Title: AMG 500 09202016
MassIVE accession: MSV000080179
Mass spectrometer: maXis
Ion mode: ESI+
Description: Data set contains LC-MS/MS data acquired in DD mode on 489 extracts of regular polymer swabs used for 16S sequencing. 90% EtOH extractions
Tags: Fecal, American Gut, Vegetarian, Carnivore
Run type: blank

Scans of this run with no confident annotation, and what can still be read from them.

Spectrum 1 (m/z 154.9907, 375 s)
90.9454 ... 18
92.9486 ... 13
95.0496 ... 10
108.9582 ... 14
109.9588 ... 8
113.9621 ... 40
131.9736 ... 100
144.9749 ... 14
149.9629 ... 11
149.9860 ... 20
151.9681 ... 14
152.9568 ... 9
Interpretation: Reads as inorganic or metal-containing ion.

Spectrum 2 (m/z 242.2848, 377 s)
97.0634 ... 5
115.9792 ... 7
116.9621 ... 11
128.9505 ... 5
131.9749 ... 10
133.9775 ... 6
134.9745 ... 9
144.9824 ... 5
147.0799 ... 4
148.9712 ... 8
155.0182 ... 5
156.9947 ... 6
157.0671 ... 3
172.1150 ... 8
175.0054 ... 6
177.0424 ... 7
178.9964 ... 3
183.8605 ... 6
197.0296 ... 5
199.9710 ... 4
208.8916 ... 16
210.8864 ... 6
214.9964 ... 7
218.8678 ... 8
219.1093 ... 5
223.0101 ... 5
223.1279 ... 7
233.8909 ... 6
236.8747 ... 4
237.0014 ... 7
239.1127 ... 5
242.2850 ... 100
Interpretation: Tentative composition C16H36N+.

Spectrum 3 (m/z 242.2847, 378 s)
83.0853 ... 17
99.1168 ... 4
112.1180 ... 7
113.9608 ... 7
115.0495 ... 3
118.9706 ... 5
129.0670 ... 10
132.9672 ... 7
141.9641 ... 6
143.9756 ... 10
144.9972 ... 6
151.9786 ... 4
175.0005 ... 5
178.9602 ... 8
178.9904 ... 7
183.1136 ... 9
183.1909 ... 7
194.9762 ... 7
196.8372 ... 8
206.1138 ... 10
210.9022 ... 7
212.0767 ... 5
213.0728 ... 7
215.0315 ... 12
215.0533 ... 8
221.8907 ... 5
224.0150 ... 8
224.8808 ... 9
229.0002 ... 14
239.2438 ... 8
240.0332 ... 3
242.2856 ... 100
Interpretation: Tentative composition C16H36N+.

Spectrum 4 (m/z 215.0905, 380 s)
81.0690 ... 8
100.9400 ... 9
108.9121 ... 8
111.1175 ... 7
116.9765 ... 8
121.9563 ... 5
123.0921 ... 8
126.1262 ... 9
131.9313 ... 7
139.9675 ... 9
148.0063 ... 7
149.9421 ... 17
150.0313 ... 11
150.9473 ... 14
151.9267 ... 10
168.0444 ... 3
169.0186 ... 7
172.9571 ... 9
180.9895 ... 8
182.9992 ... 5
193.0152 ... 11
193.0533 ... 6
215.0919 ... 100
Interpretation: No formula scored well. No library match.

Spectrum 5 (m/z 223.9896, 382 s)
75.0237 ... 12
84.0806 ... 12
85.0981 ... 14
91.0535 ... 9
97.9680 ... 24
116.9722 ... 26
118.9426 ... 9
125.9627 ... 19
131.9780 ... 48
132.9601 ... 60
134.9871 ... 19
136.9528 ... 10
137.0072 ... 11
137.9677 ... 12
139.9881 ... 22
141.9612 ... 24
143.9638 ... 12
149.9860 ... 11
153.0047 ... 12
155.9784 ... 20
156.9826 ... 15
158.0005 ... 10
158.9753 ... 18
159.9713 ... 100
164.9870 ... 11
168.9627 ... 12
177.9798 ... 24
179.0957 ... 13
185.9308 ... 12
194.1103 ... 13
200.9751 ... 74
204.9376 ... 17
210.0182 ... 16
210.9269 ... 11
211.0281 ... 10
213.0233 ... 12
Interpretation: No formula scored well. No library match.

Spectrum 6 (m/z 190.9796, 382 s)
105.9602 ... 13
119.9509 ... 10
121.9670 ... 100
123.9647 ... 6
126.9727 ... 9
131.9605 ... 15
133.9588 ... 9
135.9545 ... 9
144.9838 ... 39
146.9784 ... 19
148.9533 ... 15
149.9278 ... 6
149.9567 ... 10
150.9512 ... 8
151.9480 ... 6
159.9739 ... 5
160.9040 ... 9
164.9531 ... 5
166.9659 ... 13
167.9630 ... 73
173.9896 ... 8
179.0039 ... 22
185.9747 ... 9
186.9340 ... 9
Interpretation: Reads as inorganic or metal-containing ion.

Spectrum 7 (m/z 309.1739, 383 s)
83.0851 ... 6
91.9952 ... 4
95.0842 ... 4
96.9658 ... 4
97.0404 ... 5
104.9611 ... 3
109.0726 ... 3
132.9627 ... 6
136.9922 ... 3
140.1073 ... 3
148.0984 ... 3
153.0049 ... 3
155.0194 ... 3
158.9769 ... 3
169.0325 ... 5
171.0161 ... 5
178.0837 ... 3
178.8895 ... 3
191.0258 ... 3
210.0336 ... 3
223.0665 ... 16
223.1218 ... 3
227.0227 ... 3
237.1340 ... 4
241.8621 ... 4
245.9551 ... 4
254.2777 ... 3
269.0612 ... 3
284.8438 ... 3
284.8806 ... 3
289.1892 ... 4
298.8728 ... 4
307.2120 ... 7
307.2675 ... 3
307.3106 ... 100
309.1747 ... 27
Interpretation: No formula scored well. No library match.

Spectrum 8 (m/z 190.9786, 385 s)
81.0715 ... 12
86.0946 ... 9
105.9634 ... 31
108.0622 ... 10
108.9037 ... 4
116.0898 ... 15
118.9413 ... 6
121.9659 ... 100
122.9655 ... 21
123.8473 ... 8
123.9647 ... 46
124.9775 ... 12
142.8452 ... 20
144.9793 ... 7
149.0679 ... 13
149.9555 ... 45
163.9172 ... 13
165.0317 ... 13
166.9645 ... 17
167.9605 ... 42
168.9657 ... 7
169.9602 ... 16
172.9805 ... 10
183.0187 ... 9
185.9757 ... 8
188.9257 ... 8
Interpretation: Reads as inorganic or metal-containing ion. This scan alone may not settle the call.

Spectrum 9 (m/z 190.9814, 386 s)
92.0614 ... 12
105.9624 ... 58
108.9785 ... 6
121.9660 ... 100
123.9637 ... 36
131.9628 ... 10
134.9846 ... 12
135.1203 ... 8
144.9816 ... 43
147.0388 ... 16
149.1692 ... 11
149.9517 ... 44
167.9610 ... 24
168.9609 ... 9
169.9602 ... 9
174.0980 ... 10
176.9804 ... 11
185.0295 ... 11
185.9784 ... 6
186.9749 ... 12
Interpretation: Reads as inorganic or metal-containing ion.

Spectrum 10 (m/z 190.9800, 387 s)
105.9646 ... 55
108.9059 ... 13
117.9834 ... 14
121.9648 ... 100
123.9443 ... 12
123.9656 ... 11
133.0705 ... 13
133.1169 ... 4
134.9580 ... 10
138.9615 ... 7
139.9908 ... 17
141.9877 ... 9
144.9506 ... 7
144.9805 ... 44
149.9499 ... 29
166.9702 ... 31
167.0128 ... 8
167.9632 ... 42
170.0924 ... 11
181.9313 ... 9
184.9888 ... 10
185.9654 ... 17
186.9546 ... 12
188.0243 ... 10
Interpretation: Reads as inorganic or metal-containing ion. This scan alone may not settle the call.

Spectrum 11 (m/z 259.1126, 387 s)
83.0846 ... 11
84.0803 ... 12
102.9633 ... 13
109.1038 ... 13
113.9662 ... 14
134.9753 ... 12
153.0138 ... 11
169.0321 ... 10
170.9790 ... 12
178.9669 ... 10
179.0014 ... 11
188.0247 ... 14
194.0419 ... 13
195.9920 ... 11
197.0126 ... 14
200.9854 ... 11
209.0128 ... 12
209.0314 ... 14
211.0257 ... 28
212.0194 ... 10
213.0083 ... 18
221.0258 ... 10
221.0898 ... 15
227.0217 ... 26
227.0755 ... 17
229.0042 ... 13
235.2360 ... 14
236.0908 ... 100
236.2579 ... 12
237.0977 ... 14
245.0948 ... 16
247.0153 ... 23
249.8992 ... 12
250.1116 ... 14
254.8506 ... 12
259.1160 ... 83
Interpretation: No formula scored well. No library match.

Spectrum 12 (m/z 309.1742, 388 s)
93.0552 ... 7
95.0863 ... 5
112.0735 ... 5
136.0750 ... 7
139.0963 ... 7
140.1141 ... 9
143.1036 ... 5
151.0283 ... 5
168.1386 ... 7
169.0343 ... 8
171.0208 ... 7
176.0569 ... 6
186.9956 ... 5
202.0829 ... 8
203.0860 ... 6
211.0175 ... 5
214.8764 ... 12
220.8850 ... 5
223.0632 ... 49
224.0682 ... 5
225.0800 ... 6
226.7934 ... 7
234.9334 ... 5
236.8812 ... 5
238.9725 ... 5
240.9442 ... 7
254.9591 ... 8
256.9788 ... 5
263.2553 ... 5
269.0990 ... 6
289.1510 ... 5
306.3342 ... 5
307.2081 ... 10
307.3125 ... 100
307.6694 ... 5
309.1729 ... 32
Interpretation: No formula scored well. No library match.

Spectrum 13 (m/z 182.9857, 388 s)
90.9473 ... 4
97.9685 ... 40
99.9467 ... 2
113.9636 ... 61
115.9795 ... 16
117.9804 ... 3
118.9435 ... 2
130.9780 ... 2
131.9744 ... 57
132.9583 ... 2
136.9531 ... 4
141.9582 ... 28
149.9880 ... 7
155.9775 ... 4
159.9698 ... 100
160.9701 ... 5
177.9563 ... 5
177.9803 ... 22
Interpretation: Reads as inorganic or metal-containing ion.

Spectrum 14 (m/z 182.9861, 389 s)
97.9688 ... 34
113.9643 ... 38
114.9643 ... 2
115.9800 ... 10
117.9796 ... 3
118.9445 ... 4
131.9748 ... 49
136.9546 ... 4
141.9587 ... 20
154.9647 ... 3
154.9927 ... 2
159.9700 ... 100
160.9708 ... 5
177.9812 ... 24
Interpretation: Reads as inorganic or metal-containing ion.

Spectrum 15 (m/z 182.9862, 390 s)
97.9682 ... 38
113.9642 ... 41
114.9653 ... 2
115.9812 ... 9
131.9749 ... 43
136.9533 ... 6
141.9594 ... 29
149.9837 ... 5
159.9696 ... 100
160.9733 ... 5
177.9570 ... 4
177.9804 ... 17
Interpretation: Reads as inorganic or metal-containing ion.

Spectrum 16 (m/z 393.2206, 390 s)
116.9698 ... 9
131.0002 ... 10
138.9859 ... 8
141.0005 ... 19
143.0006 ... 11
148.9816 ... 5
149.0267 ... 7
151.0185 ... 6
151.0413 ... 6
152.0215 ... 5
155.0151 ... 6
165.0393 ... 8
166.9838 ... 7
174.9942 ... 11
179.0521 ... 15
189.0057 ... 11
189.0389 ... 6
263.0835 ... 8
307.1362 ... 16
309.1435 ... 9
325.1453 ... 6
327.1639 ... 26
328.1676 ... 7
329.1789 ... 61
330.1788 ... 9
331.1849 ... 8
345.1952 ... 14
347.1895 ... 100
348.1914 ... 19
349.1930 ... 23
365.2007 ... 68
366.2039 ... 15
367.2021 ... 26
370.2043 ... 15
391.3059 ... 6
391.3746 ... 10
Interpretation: Tentative formulas, best first: C21H33N2O3S+ 0.12. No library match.
